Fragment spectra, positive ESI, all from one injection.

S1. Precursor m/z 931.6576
strong (>30%): 184.0734 [C5H15NO4P+] 294.3156 [C20H40N+] 312.3256 [C20H42NO+] 448.3201 466.3293
medium (5-30%): 155.0099 185.0779 392.2929
weak (<5%): 262.2930 403.2018
Tentative composition C46H97N2O12P2+. tR 26.4 min.

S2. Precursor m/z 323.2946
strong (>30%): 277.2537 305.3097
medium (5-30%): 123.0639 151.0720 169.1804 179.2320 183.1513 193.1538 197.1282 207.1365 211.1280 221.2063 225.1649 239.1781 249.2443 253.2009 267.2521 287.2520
Ion formula C21H39O2+; adduct and structure open. A better scan would help confirm this. Some main peaks are unassigned, so the spectrum may be mixed. tR 28.3 min.

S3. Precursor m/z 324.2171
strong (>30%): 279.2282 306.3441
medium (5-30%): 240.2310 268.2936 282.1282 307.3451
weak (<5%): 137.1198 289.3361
Ion formula C18H30NO4+; adduct and structure open. A better scan would help confirm this. Some main peaks are unassigned, so the spectrum may be mixed. tR 29.3 min.

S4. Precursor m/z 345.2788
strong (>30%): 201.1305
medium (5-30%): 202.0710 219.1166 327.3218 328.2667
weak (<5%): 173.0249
Ion formula C23H37O2+; adduct and structure open. A better scan would help confirm this. Some main peaks are unassigned, so the spectrum may be mixed. tR 28.3 min.

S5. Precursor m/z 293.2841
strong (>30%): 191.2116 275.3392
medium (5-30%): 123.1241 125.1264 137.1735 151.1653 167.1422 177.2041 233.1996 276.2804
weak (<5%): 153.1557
Ion formula C20H37O+; adduct and structure open. A better scan would help confirm this. Some main peaks are unassigned, so the spectrum may be mixed. tR 27.4 min.

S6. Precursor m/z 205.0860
strong (>30%): 135.0803 [C9H11O+ (loss of C3H2O2)] 135.1158 149.0951 [C10H13O+ (loss of C2O2)] 163.9684
Tentative composition C12H13O3+. tR 27.5 min.
Possible structures for C12H12O3 [M+H]+ (probability): 0.07 4-hydroxy-4,6,7,8-tetrahydro-3H-cyclopenta[g]chromen-2-one, O=C1CC(O)c2cc3c(cc2O1)CCC3; 0.03 1-[3-(2,3-dihydro-1-benzofuran-5-yl)oxiran-2-yl]ethanone, CC(=O)C1OC1c1ccc2c(c1)CCO2; 0.90 none of these

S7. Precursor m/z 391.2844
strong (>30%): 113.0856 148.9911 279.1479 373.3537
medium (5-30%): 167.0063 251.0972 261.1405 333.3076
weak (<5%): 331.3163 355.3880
Tentative composition C24H39O4+. A better scan would help confirm this. Some main peaks are unassigned, so the spectrum may be mixed. tR 27.9 min.

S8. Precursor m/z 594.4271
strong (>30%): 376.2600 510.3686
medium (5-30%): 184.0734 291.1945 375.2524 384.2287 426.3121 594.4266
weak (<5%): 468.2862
Tentative formulas, best first: C34H61NO5P+ (97% of fragment height). tR 27.0 min.

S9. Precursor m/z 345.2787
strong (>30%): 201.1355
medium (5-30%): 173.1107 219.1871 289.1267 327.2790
Ion formula C23H37O2+; adduct and structure open. A better scan would help confirm this. Some main peaks are unassigned, so the spectrum may be mixed. tR 29.5 min.

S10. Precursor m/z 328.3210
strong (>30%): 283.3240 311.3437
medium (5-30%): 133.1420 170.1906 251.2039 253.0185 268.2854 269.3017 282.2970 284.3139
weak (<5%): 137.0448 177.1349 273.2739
Tentative composition C20H42NO2+. Some main peaks are unassigned, so the spectrum may be mixed. tR 27.5 min.

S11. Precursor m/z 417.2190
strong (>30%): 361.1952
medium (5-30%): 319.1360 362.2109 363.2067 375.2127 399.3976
Tentative formulas, best first: C23H33N2O3S+ (70% of fragment height). tR 28.4 min.

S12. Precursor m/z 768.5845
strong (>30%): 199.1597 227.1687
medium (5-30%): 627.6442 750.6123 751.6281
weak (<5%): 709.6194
Tentative composition C40H82NO12+. A better scan would help confirm this. Some main peaks are unassigned, so the spectrum may be mixed. tR 30.1 min.

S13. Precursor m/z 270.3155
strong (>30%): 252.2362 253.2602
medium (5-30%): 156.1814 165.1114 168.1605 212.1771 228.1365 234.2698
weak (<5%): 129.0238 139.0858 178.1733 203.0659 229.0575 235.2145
Tentative composition C18H40N+. Some main peaks are unassigned, so the spectrum may be mixed. tR 29.6 min.

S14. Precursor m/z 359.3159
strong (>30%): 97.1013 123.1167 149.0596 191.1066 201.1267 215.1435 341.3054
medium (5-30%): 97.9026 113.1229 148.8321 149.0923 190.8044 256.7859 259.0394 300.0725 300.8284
Tentative composition C21H43O4+. tR 30.5 min.

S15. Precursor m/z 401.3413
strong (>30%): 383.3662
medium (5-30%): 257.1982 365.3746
Ion formula C27H45O2+; adduct and structure open. A better scan would help confirm this. Some main peaks are unassigned, so the spectrum may be mixed. tR 30.6 min.

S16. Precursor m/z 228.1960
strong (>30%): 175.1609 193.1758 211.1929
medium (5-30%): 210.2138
Ion formula C13H26NO2+; adduct and structure open. A better scan would help confirm this. Some main peaks are unassigned, so the spectrum may be mixed. tR 27.6 min.

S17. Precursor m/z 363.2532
strong (>30%): 99.1164 [C7H15+] 149.0621 247.2064 [C17H27O+] 345.4007
medium (5-30%): 265.2154 [C17H29O2+ (loss of C5H6O2)] 305.2552 307.2988 346.4152
weak (<5%): 327.3925
Tentative composition C22H35O4+. tR 27.5 min.

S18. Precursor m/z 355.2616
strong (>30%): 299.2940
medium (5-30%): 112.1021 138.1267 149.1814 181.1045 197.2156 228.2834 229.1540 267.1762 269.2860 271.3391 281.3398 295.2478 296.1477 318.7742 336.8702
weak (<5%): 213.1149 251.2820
Tentative composition C22H36NaO2+. Another ion of the same compound would help confirm this. tR 26.5 min.

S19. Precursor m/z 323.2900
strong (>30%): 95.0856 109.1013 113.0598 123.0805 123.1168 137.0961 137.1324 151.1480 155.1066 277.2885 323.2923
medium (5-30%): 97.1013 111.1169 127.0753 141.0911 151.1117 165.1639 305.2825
Fragments with one fitting formula: 123.1168 C9H15+, 111.1169 C8H15+, 109.1013 C8H13+, 97.1013 C7H13+, 95.0856 C7H11+. tR 27.3 min.

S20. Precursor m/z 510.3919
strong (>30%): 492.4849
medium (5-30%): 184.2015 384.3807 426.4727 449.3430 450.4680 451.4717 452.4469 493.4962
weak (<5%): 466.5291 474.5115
Tentative composition C26H57NO6P+. Some main peaks are unassigned, so the spectrum may be mixed. tR 26.8 min.

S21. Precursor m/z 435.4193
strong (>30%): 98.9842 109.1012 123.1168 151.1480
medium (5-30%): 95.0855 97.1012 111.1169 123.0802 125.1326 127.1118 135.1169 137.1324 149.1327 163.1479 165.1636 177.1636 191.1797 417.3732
Tentative formulas, best first: C29H55O2+ (90% of fragment height). If C29H55O2+: assigned ions: 191.1797 C14H23+, 177.1636 C13H21+, 165.1636 C12H21+, 163.1479 C12H19+, 151.1480 C11H19+, 149.1327 C11H17+, 137.1324 C10H17+, 135.1169 C10H15+, 127.1118 C8H15O+, 125.1326 C9H17+, 123.1168 C9H15+, 123.0802 C8H11O+, 111.1169 C8H15+, 109.1012 C8H13+, 97.1012 C7H13+, 95.0855 C7H11+. tR 27.4 min.

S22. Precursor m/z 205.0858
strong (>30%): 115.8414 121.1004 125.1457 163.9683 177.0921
Tentative composition C12H13O3+. tR 30.7 min.

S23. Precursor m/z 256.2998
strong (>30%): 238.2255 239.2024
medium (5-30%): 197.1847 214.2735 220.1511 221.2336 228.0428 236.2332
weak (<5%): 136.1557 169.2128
Tentative composition C17H38N+. Some main peaks are unassigned, so the spectrum may be mixed. tR 29.4 min.

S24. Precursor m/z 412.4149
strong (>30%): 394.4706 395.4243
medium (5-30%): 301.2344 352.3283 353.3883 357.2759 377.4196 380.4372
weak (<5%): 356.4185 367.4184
Tentative composition C26H54NO2+. A better scan would help confirm this. Some main peaks are unassigned, so the spectrum may be mixed. tR 29.3 min.

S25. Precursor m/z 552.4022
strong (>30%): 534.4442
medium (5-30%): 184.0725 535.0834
Tentative composition C28H59NO7P+. Some main peaks are unassigned, so the spectrum may be mixed. tR 28.7 min.

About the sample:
Source: Mus musculus; MERS coronavirus
Instrument: LTQ Orbitrap Velos
Study design: Lipidomics of lungs from hDPP4 transgenic mice infected with mouse-adapted icMERS-CoV at two doses, compared with mock-infected controls, sampled on days 2, 4 and 7. The study is part of a multi-omics compendium of host responses to viral infection.
Sample: treatment: icMERS-CoV MA1 infection, 5x10^6 pfu; time: day 7; method: lipidomics LC-MS/MS positive mode, LTQ Orbitrap Velos, HSS T3; dose: 5x10^6 pfu; strain: C57BL/6J-hDPP4; material: lung
Dataset: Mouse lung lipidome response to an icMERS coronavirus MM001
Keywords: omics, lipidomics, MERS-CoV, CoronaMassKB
